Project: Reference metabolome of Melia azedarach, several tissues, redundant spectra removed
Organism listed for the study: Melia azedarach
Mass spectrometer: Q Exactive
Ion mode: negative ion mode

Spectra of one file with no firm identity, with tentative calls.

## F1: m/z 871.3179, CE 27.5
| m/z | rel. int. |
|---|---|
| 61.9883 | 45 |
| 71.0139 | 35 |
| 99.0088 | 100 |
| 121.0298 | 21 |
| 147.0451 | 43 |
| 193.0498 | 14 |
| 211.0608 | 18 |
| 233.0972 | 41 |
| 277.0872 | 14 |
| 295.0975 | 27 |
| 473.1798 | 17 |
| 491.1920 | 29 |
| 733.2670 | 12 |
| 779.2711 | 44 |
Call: Low-mass fragments fit 99.0088 C4H3O3-, 71.0139 C3H3O2-. No confident formula. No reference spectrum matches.

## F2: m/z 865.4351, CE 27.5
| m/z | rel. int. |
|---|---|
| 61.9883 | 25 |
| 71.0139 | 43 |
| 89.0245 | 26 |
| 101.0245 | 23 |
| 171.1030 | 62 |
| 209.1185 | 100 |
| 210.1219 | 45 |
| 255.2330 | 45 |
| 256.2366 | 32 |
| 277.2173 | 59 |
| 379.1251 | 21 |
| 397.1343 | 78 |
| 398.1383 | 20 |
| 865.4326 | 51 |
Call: Low-mass fragments fit 171.1030 C9H15O3-, 101.0245 C4H5O3-, 89.0245 C3H5O3-, 71.0139 C3H3O2-. Often a marker: 89.0245 (lactate); isomers are possible. No confident formula. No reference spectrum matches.

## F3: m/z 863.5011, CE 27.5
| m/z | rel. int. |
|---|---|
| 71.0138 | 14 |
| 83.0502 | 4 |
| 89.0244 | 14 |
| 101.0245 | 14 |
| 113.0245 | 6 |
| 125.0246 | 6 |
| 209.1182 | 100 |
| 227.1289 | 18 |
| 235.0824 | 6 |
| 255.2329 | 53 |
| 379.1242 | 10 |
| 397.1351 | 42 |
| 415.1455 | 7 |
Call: Ion formula probably C43H75O17-.
Annotated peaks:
- 71.0138: C3H3O2-
- 83.0502: C5H7O-
- 89.0244: C3H5O3-
- 101.0245: C4H5O3-
- 113.0245: C5H5O3-
- 125.0246: C6H5O3-
- 209.1182: C12H17O3-
- 227.1289: C12H19O4-
- 235.0824: C9H15O7-
- 255.2329: C16H31O2-
- 397.1351: C15H25O12-
- 415.1455: C15H27O13-

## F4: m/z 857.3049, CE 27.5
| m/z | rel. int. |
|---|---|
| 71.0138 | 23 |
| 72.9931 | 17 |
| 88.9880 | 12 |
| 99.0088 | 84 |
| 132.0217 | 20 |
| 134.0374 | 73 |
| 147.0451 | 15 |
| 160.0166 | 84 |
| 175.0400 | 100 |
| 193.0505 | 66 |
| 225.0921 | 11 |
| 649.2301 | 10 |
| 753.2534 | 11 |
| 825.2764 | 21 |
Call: Ion formula probably C46H49O16-.
Annotated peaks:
- 71.0138: C3H3O2-
- 72.9931: C2HO3-
- 88.9880: C2HO4-
- 99.0088: C4H3O3-
- 134.0374: C8H6O2-•
- 147.0451: C9H7O2-
- 175.0400: C10H7O3-
- 193.0505: C10H9O4-
- 225.0921: C15H13O2-
- 649.2301: C35H37O12-
- 825.2764: C45H45O15- (loss of CH4O)

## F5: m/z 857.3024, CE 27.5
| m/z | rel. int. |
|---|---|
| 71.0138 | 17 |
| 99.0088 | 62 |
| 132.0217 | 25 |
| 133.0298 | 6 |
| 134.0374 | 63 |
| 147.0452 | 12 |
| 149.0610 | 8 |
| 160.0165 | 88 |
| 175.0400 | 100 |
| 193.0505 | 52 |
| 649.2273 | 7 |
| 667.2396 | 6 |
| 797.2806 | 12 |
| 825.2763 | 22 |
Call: Ion formula probably C46H49O16-.
Annotated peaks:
- 71.0138: C3H3O2-
- 99.0088: C4H3O3-
- 133.0298: C8H5O2-
- 134.0374: C8H6O2-•
- 147.0452: C9H7O2-
- 149.0610: C9H9O2-
- 175.0400: C10H7O3-
- 193.0505: C10H9O4-
- 667.2396: C35H39O13-
- 825.2763: C45H45O15- (loss of CH4O)

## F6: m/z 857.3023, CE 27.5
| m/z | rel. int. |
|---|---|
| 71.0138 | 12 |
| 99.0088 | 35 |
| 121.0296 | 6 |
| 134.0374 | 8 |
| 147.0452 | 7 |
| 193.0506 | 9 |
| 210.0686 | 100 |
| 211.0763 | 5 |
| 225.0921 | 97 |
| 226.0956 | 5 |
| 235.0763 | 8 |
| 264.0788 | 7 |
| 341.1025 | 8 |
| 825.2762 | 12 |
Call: Losses from the precursor: CH4O to 825.2762. Low-mass fragments fit 99.0088 C4H3O3-, 71.0138 C3H3O2-. No confident formula. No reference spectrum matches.

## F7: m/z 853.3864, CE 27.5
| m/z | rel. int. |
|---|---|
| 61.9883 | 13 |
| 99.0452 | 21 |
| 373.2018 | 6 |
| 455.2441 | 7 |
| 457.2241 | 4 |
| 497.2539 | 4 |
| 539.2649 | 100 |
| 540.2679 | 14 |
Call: Ion formula probably C42H61O18-.
Annotated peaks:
- 99.0452: C5H7O2-
- 373.2018: C22H29O5-
- 455.2441: C27H35O6-
- 457.2241: C26H33O7-
- 539.2649: C31H39O8-

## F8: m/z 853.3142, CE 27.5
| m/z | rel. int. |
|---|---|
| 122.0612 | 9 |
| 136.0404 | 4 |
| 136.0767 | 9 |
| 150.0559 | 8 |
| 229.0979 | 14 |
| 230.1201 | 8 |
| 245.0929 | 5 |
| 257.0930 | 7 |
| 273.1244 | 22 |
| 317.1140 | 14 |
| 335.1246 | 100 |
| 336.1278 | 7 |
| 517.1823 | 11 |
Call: Ion formula probably C41H49N4O16-.

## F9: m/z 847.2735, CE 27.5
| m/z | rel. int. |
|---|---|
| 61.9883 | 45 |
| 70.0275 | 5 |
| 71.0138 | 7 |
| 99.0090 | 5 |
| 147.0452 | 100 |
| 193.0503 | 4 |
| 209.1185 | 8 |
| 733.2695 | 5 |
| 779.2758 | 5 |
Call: Low-mass fragments fit 99.0090 C4H3O3-, 71.0138 C3H3O2-. No confident formula. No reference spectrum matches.

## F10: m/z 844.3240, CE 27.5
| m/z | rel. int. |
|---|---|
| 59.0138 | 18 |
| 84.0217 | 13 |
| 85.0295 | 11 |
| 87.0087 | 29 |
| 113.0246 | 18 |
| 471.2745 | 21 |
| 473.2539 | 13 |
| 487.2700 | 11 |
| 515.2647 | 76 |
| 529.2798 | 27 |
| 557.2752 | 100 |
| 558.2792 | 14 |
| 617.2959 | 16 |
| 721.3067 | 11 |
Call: Low-mass fragments fit 113.0246 C5H5O3-, 87.0087 C3H3O3-, 85.0295 C4H5O2-, 59.0138 C2H3O2-. Often a marker: 113.0246 (hexuronic acid or hexose fragment); isomers are possible. No confident formula. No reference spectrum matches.

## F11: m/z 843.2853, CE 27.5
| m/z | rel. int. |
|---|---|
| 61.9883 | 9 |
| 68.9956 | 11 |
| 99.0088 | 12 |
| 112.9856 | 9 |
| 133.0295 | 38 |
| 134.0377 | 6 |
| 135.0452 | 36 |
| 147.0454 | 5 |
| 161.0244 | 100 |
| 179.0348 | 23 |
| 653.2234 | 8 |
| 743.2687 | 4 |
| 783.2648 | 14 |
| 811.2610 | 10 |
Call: Losses from the precursor: CH4O to 811.2610, C2H4O2 to 783.2648. Low-mass fragments fit 99.0088 C4H3O3-. No confident formula. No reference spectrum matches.

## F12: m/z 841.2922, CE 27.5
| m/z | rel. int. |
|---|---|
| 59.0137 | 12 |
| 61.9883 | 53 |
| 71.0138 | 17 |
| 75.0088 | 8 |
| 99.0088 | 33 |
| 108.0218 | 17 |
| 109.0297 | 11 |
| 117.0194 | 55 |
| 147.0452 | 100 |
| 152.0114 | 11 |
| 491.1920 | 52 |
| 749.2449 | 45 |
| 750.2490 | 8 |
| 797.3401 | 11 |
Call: Ion formula probably C42H49O18-.
Annotated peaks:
- 59.0137: C2H3O2-
- 71.0138: C3H3O2-
- 75.0088: C2H3O3-
- 99.0088: C4H3O3-
- 108.0218: C6H4O2-•
- 109.0297: C6H5O2-
- 117.0194: C4H5O4-
- 147.0452: C9H7O2-
- 152.0114: C7H4O4-•
- 491.1920: C25H31O10-
- 749.2449: C39H41O15- (loss of C3H8O3)

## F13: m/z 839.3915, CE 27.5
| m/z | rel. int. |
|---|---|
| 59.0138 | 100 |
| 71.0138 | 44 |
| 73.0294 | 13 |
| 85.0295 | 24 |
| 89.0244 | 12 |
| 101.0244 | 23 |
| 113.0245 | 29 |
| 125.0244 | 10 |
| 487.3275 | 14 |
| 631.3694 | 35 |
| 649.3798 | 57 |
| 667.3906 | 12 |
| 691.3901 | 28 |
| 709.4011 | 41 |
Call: Ion formula probably C38H63O20-.
Annotated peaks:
- 59.0138: C2H3O2-
- 71.0138: C3H3O2-
- 73.0294: C3H5O2-
- 85.0295: C4H5O2-
- 89.0244: C3H5O3-
- 101.0244: C4H5O3-
- 113.0245: C5H5O3-
- 125.0244: C6H5O3-
- 487.3275: C26H47O8-

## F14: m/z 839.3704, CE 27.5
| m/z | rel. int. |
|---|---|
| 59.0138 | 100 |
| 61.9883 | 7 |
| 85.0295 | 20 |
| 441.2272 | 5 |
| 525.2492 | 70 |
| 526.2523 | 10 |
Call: Ion formula probably C41H59O18-.
Annotated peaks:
- 59.0138: C2H3O2-
- 85.0295: C4H5O2-
- 525.2492: C30H37O8-

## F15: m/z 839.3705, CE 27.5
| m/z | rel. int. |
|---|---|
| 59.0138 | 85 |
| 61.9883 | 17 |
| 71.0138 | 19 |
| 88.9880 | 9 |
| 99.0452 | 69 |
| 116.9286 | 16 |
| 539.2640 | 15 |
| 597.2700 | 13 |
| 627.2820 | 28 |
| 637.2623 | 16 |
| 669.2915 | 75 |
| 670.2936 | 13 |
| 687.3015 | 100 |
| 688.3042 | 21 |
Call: Ion formula probably C41H59O18-.

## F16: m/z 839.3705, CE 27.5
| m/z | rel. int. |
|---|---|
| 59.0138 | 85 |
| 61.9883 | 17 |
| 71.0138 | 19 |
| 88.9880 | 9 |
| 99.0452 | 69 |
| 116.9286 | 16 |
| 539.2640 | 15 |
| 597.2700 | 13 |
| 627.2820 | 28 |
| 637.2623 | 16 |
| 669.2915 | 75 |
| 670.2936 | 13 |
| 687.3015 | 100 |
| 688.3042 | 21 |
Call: Ion formula probably C41H59O18-.

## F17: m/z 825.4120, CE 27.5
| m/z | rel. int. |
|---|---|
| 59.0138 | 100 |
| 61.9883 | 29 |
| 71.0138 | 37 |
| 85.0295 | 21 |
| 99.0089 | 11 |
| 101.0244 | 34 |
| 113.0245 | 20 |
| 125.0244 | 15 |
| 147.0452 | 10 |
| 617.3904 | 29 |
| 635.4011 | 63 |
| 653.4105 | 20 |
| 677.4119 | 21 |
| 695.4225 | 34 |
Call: Ion formula probably C38H65O19-.
Annotated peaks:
- 59.0138: C2H3O2-
- 71.0138: C3H3O2-
- 85.0295: C4H5O2-
- 99.0089: C4H3O3-
- 101.0244: C4H5O3-
- 113.0245: C5H5O3-
- 125.0244: C6H5O3-
- 147.0452: C9H7O2-
- 617.3904: C32H57O11-
- 635.4011: C32H59O12-
- 677.4119: C34H61O13-
- 695.4225: C34H63O14-

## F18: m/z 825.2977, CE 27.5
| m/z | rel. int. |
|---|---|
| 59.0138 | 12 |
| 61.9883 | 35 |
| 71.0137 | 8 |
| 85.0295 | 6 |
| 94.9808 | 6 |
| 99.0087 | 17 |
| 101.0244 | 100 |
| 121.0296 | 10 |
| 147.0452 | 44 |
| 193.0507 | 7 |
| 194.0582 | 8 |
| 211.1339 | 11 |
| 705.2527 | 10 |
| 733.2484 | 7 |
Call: Low-mass fragments fit 101.0244 C4H5O3-, 99.0087 C4H3O3-, 85.0295 C4H5O2-, 71.0137 C3H3O2-, 59.0138 C2H3O2-. No confident formula. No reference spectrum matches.

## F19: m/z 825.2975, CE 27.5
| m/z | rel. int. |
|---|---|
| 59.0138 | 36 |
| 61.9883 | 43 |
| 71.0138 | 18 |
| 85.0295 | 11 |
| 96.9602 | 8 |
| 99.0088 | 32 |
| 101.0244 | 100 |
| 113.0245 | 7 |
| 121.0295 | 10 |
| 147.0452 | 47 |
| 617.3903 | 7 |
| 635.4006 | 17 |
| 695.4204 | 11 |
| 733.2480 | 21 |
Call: Low-mass fragments fit 121.0295 C7H5O2-, 113.0245 C5H5O3-, 101.0244 C4H5O3-, 99.0088 C4H3O3-, 85.0295 C4H5O2-, 71.0138 C3H3O2-, 59.0138 C2H3O2-. No confident formula. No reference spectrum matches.

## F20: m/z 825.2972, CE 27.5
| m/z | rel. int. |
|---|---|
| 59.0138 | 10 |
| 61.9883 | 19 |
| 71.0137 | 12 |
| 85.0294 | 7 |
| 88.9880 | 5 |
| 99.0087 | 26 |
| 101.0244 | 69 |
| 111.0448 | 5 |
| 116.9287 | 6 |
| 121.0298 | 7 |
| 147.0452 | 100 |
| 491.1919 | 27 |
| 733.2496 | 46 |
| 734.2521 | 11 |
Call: Low-mass fragments fit 101.0244 C4H5O3-, 99.0087 C4H3O3-, 85.0294 C4H5O2-, 71.0137 C3H3O2-, 59.0138 C2H3O2-. No confident formula. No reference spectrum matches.

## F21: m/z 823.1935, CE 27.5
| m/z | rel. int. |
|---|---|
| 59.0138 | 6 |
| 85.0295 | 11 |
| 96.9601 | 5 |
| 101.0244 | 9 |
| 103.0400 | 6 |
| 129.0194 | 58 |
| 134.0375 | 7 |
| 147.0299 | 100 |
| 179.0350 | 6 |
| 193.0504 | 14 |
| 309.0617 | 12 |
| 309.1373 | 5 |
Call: Low-mass fragments fit 103.0400 C4H7O3-, 101.0244 C4H5O3-, 85.0295 C4H5O2-, 59.0138 C2H3O2-. No confident formula. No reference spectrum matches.

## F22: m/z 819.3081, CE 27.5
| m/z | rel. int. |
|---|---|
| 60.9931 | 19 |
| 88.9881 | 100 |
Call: Ion formula probably C40H51O18-.
Annotated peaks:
- 60.9931: CHO3-
- 88.9881: C2HO4-

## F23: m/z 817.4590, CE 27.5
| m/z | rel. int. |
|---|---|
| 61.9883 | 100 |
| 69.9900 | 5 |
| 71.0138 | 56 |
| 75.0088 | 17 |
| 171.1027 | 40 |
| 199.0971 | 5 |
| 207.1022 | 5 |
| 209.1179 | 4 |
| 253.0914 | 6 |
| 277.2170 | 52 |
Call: Low-mass fragments fit 75.0088 C2H3O3-, 71.0138 C3H3O2-. No confident formula. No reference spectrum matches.

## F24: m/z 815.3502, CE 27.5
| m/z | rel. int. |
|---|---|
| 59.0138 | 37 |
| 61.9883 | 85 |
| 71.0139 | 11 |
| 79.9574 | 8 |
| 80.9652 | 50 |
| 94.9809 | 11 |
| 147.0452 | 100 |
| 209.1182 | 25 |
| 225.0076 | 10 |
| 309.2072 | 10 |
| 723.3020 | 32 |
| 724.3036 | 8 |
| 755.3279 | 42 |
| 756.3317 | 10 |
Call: Ion formula probably C42H55O16-.

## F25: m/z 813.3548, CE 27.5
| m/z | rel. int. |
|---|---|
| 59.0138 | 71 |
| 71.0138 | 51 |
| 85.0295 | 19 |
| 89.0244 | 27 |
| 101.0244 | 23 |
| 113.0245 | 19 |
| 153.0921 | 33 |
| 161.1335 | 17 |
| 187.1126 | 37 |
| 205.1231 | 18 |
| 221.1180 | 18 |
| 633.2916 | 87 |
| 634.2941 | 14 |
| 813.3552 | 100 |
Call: Losses from the precursor: C6H12O6 to 633.2916. Low-mass fragments fit 161.1335 C12H17-, 113.0245 C5H5O3-, 101.0244 C4H5O3-, 89.0244 C3H5O3-, 85.0295 C4H5O2-, 71.0138 C3H3O2-, 59.0138 C2H3O2-. Often a marker: 113.0245 (hexuronic acid or hexose fragment), 89.0244 (lactate); isomers are possible. No confident formula. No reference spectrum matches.

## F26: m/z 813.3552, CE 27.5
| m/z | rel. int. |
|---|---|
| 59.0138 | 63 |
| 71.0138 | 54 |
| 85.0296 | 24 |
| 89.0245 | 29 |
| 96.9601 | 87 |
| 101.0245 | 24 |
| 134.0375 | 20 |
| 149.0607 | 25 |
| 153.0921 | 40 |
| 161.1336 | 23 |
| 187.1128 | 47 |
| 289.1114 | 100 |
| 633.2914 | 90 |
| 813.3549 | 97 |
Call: Losses from the precursor: C6H12O6 to 633.2914. Low-mass fragments fit 161.1336 C12H17-, 101.0245 C4H5O3-, 89.0245 C3H5O3-, 85.0296 C4H5O2-, 71.0138 C3H3O2-, 59.0138 C2H3O2-. Often a marker: 89.0245 (lactate); isomers are possible. No confident formula. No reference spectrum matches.

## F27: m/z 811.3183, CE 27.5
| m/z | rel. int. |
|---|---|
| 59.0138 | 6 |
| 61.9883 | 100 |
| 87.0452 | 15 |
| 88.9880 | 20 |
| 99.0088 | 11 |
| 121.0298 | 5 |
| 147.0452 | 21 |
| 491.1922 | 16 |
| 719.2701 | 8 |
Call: Ion formula probably C42H51O16-. Some main peaks are unassigned, so the spectrum may be mixed.

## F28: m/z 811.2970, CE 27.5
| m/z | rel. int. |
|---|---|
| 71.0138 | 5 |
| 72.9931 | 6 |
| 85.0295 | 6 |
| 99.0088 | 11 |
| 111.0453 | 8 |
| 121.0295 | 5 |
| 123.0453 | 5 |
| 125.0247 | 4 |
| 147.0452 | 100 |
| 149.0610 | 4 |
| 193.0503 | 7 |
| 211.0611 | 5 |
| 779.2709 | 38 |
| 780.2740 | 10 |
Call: Losses from the precursor: CH4O to 779.2709. Low-mass fragments fit 121.0295 C7H5O2-, 111.0453 C6H7O2-, 99.0088 C4H3O3-, 85.0295 C4H5O2-, 72.9931 C2HO3-. No confident formula. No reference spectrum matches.

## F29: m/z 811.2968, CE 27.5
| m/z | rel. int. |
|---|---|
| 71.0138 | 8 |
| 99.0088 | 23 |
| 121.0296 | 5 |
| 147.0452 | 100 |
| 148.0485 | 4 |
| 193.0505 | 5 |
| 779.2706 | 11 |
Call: Low-mass fragments fit 99.0088 C4H3O3-, 71.0138 C3H3O2-. No confident formula. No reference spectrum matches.
